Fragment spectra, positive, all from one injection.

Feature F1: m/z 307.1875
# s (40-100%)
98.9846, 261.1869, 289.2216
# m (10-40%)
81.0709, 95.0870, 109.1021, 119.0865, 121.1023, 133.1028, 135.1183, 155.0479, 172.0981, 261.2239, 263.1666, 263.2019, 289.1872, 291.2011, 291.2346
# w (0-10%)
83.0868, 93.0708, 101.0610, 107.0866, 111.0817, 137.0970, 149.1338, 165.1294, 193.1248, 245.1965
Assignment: By mass alone: 172.0981 C8H14NO3+, 149.1338 C11H17+, 137.0970 C9H13O+, 121.1023 C9H13+, 109.1021 C8H13+, 107.0866 C8H11+, 93.0708 C7H9+, 81.0709 C6H9+. No confident formula. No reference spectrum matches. RT = 5.2 min

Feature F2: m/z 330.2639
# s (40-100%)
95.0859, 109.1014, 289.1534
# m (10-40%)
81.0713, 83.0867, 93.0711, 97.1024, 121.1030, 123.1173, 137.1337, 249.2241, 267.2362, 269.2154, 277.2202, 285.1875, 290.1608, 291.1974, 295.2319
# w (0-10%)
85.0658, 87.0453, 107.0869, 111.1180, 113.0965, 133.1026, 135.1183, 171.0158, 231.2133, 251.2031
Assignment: Ion formula C18H36NO4+; adduct and structure open. Some main peaks are unassigned, so the spectrum may be mixed. RT = 5.2 min

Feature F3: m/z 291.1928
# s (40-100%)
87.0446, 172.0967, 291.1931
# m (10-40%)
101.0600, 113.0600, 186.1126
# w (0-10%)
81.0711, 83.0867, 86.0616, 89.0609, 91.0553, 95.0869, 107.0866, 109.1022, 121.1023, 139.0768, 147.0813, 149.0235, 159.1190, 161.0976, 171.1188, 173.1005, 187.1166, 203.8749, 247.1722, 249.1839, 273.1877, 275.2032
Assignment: By mass alone: 121.1023 C9H13+, 109.1022 C8H13+, 107.0866 C8H11+, 101.0600 C5H9O2+, 87.0446 C4H7O2+. No confident formula. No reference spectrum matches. RT = 5.2 min

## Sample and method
Organism: Zea mays
Instrument: Q-Exactive
Health: healthy
Method: Q-Exactive LC-MS/MS
Study: 3D-Maize I
Tags: Maize, Metabolomics, LC-MS/MS
